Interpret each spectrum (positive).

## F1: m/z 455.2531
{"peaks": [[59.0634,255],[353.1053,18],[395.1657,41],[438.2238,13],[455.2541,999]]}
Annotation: The ion is C26H35N2O5+. This ion alone may not settle the call. Elutes at 1.0 min.

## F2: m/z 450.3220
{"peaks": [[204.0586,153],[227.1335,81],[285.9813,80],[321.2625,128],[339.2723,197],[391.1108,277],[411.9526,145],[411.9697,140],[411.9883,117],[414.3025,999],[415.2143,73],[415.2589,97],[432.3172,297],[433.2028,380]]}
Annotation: Likely glycodeoxycholic acid, CC(CCC(=O)NCC(=O)O)C1CCC2C3CCC4CC(O)CCC4(C)C3CC(O)C12C or a close isomer (C26H43NO5, [M+H]+). Elutes at 0.4 min.

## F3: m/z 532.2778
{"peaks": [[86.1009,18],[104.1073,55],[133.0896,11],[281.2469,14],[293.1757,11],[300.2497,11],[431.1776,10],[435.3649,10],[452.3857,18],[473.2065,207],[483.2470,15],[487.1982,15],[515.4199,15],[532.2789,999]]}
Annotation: Mass differences fit C3H9N to 473.2065. Fragments with one fitting formula: 104.1073 C5H14NO+. Often a marker: 104.1073 (choline); isomers are possible. Elutes at 1.3 min.

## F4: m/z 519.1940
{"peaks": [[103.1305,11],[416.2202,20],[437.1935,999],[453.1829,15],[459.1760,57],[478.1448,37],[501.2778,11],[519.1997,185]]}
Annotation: Tentative formulas, best first: C23H32N2NaO10+, score 0.18. Elutes at 0.6 min.

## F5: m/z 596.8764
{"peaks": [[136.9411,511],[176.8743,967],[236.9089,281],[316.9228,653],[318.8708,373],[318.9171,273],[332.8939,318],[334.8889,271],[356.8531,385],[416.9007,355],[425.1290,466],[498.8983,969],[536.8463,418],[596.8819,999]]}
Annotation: Likely inorganic or metal-containing ion. (p = 0.65). Elutes at 0.5 min.

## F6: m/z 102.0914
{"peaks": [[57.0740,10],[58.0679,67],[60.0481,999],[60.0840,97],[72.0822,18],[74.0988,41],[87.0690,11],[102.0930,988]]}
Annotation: Tentative composition C5H12NO+. Elutes at 1.2 min.

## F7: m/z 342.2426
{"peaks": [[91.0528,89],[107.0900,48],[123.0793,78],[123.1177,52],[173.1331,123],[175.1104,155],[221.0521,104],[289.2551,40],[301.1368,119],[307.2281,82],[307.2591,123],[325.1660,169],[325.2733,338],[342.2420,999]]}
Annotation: Fragments with one fitting formula: 173.1331 C13H17+, 123.1177 C9H15+. Elutes at 1.2 min.

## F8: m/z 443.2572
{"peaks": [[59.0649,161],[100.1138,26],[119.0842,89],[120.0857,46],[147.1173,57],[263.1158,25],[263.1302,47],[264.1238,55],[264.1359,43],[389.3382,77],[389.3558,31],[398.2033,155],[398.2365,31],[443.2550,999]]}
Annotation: Mass differences fit CH3NO to 398.2365. Fragments with one fitting formula: 147.1173 C11H15+. Elutes at 1.0 min.

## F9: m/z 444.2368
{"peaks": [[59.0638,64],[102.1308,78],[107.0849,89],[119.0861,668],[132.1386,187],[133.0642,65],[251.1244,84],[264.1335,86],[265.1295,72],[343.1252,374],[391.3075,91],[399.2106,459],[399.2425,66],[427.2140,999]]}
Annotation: Fragments with one fitting formula: 132.1386 C7H18NO+, 119.0861 C9H11+. Elutes at 1.0 min.

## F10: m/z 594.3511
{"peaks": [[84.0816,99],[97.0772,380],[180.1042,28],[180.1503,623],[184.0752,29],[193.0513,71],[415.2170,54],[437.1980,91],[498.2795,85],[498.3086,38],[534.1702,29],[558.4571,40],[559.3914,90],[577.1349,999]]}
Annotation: Fragments with one fitting formula: 97.0772 C5H9N2+, 84.0816 C5H10N+. Elutes at 0.6 min.

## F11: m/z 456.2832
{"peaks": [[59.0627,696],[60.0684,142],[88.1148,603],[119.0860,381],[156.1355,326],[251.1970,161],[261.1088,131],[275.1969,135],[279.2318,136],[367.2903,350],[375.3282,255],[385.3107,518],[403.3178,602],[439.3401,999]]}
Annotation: Fragments with one fitting formula: 119.0860 C9H11+. Elutes at 0.9 min.

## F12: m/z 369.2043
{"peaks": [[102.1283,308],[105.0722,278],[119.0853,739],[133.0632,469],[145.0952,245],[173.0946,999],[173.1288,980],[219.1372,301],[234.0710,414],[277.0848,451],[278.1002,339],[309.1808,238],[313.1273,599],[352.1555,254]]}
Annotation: Fragments with one fitting formula: 119.0853 C9H11+, 102.1283 C6H16N+. Elutes at 1.0 min.

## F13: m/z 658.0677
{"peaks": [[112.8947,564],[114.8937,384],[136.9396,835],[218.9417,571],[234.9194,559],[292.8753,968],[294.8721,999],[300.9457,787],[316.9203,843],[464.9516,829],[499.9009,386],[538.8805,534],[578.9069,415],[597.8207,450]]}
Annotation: Likely inorganic or metal-containing ion. (p = 0.65). Elutes at 0.4 min.

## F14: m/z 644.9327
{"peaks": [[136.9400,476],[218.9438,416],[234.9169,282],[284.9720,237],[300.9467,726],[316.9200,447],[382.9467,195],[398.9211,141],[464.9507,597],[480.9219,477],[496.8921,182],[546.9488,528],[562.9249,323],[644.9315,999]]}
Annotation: Likely inorganic or metal-containing ion. (p = 0.80). Elutes at 0.4 min.

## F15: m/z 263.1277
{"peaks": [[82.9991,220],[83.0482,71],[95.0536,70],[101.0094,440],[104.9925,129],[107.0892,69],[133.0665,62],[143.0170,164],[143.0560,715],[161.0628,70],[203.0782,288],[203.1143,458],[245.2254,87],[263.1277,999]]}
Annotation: Tentative composition C15H19O4+. This spectrum alone may not be enough to confirm it. Some main peaks are unassigned, so the spectrum may be mixed. Elutes at 1.0 min.

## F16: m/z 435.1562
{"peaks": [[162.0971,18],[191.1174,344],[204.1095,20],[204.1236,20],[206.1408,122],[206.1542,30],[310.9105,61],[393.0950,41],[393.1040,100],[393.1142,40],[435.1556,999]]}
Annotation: Tentative composition C24H28KO5+. This ion alone may not settle the call. Elutes at 1.2 min.

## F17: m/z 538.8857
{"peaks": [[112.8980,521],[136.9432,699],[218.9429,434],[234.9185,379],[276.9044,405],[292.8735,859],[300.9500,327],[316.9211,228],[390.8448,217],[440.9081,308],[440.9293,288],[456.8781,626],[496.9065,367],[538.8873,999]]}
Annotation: Likely inorganic or metal-containing ion. (p = 0.65). Elutes at 0.4 min.

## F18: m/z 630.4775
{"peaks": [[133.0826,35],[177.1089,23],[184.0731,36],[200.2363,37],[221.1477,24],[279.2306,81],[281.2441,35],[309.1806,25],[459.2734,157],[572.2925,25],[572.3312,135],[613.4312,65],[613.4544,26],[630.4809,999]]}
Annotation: Tentative composition C31H68NO11+. This spectrum alone may not be enough to confirm it. Elutes at 1.3 min.

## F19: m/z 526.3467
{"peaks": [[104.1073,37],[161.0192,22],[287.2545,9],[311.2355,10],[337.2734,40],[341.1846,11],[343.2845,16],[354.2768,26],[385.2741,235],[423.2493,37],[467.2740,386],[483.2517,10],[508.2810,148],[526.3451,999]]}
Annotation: Mass differences fit C3H9N to 467.2740. Fragments with one fitting formula: 104.1073 C5H14NO+. Elutes at 1.4 min.

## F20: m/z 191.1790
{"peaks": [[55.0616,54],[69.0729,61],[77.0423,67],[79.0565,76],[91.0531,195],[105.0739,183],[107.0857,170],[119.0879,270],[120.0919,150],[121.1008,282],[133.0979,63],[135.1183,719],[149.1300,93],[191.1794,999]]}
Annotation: Tentative composition C14H23+. This spectrum alone may not be enough to confirm it. Elutes at 0.8 min.

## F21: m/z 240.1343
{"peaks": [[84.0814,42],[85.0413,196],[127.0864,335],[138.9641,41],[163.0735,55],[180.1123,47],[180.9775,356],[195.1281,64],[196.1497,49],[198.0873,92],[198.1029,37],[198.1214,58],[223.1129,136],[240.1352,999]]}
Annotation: Tentative composition C11H18N3O3+. Elutes at 0.3 min.

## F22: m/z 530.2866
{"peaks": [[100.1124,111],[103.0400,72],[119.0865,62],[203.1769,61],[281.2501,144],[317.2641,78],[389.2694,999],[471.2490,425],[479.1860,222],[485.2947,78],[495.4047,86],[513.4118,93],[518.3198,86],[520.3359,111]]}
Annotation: C26H45NO8P+; most likely C26H44NO8P as [M+H]+. No structure assigned. (p = 0.78). Elutes at 1.4 min.
Peak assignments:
  100.1124 C6H14N+
  103.0400 C4H7O3+
  119.0865 C9H11+
  389.2694 C24H37O4+

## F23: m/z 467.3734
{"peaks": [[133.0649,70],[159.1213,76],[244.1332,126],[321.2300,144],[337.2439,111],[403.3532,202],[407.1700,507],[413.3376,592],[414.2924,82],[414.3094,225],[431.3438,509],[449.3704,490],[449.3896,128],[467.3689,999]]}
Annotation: Tentative composition C28H51O5+. A better scan would help confirm this. Elutes at 1.2 min.

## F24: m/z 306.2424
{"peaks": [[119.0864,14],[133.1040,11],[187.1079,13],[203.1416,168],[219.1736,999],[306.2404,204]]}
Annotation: Tentative composition C19H32NO2+. This spectrum alone may not be enough to confirm it. Elutes at 1.2 min.

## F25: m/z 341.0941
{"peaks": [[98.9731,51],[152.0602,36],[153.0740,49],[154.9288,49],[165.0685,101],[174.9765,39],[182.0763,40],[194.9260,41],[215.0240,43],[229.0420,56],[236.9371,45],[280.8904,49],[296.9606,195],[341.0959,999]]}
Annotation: Tentative composition C19H18O4P+. Elutes at 0.2 min.

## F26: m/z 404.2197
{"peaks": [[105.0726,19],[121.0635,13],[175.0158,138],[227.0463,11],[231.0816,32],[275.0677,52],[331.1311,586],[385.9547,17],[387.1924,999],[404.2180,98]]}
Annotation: Likely metal adduct ion. (p = 0.57). Elutes at 0.8 min.

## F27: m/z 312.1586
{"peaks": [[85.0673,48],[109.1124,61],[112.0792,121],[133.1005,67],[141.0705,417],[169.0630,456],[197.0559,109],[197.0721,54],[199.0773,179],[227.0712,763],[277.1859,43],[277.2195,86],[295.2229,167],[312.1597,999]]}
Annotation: Fragments with one fitting formula: 141.0705 C11H9+. Tentative formulas, best first: C11H26N3O5S+, score 0.10. Elutes at 0.8 min.

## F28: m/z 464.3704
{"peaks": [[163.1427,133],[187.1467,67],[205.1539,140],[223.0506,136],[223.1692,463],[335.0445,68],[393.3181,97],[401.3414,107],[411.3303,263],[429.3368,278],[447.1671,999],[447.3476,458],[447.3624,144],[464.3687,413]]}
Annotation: Tentative composition C28H50NO4+. A better scan would help confirm this. Elutes at 1.5 min.

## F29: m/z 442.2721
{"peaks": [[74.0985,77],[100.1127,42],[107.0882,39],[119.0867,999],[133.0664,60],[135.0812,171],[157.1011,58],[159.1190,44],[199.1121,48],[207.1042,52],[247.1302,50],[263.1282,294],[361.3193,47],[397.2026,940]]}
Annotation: Fragments with one fitting formula: 157.1011 C12H13+, 135.0812 C9H11O+, 119.0867 C9H11+. Elutes at 0.8 min.

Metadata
This injection: method: positive mode; run type: pooled QC
Title: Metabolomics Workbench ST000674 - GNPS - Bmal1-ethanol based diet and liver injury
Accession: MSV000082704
